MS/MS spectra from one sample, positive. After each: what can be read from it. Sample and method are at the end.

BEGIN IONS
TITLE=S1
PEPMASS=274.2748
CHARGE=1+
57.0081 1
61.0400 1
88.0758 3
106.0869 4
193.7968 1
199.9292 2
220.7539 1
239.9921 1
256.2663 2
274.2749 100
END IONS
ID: Tentatively Lauryldiethanolamine, CCCCCCCCCCCCN(CCO)CCO or a related isomer (C16H35NO2, [M+H]+). Elutes at 4.4 min. CE 30.

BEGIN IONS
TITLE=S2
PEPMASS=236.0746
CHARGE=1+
115.0095 6
141.0007 25 C6H5O2S+ loss of C6H9N
200.1301 12
219.0474 100 C12H11O2S+ loss of NH3
END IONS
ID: Ion formula probably C12H14NO2S+. Elutes at 4.3 min. CE 30.

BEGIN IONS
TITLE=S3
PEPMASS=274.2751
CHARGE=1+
88.0757 4 C4H10NO+
100.9952 1
106.0863 2 C4H12NO2+
199.2250 5
256.2632 3 C16H34NO+ loss of H2O
274.2746 100 precursor
END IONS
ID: Composition C16H36NO2+; not identified further. Elutes at 4.3 min. CE 30.

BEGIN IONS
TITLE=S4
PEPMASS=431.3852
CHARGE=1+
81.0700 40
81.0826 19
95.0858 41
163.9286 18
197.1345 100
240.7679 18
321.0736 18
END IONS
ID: Ion formula probably C24H51N2O4+. This scan alone may not settle the call. Some main peaks are unassigned, so the spectrum may be mixed. Elutes at 4.3 min. CE 30.

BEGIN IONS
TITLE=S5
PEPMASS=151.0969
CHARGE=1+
89.0599 100 C4H9O2+ loss of C2H6O2
151.0972 4 precursor
END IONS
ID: [M+H]+ of C6H14O4, probably Triethylene glycol, OCCOCCOCCO. Elutes at 4.4 min. CE 30.
Candidates for C6H14O4 [M+H]+, with the chance of each: Triethylene glycol, OCCOCCOCCO (0.81); something else (0.19)

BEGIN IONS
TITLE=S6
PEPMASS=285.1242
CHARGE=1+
198.0920 6 C13H12NO+ loss of C3H5NO2
215.1176 4
226.0855 18
228.0898 29 C13H12N2O2+•
243.1134 100 C14H15N2O2+ loss of C2H2O
257.1276 6
285.1240 53 precursor
END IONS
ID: Ion C16H17N2O3+, likely [M+H]+ of C16H16N2O3; structure open. Elutes at 4.4 min. CE 30.

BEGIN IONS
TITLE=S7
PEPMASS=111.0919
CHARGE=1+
70.0654 22 C4H8N+ loss of C2H3N
91.0219 2
111.0919 100 precursor
END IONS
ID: Composition C6H11N2+; not identified further. This scan alone may not settle the call. Elutes at 4.4 min. CE 30.

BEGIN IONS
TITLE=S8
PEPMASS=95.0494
63.0569 11
67.0545 46 C5H7+ loss of CO
95.0496 100 precursor
END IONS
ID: Composition C6H7O+; not identified further. This scan alone may not settle the call. Elutes at 4.4 min. CE 30.

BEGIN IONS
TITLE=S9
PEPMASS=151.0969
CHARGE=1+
89.0599 100 C4H9O2+ loss of C2H6O2
151.0975 3 precursor
END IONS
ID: Ion C6H15O4+, likely [M+H]+ of C6H14O4; structure open. Elutes at 4.3 min. CE 30.
Candidates for C6H14O4 [M+H]+, with the chance of each: Triethylene glycol, OCCOCCOCCO (0.41); something else (0.59)

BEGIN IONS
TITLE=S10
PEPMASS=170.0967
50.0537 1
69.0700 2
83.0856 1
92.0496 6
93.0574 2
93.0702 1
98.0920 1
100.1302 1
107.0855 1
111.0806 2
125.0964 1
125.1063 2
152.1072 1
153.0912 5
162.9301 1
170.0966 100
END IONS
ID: Ion formula probably C12H12N+. Elutes at 4.4 min. CE 30.

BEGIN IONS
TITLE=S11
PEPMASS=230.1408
54.0758 1
62.9925 1
73.1077 1
124.0871 4 C6H10N3+
230.1407 100 precursor
END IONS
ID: Composition C12H16N5+; not identified further. This scan alone may not settle the call. Elutes at 4.4 min. CE 30.

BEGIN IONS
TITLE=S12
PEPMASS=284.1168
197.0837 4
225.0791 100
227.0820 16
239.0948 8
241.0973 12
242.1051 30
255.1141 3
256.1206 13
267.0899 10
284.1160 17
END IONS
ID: Ion C14H14N5O2+, likely [M+H]+ of C14H13N5O2; structure open. Elutes at 4.4 min. CE 30.

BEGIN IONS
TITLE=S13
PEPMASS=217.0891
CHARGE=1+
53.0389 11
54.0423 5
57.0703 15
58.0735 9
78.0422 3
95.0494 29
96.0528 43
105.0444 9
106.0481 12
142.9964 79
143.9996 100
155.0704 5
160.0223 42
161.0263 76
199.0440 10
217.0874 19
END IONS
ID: Likely magnesium adduct ion: MgC4H16N3O4Na+. Elutes at 4.4 min. CE 30.

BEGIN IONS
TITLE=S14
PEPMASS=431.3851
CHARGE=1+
67.0544 29 C5H7+
81.0700 32 C6H9+
83.0854 28 C6H11+
85.0283 26 C4H5O2+
95.0856 72 C7H11+
97.1011 21 C7H13+
148.1050 15
175.1477 18 C13H19+
197.1510 100
228.1962 24 C13H26NO2+
304.1662 18
END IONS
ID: Ion formula probably C24H51N2O4+. This scan alone may not settle the call. Elutes at 4.4 min. CE 30.

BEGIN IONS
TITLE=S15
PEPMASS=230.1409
82.0655 1 C5H8N+
92.0782 1
124.0872 2 C6H10N3+
131.0298 1
148.0873 2 C8H10N3+ loss of C4H6N2
230.1407 100 precursor
END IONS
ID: Composition C12H16N5+; not identified further. This scan alone may not settle the call. Elutes at 4.3 min. CE 30.

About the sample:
Organism: Homo sapiens
Acquired on: Thermo Q Exactive Plus Orbitrap
Time: time point 20
Material: jejunum lumen supernatant
Method: HILIC, positive mode
Sample: factor: Time point 20
Data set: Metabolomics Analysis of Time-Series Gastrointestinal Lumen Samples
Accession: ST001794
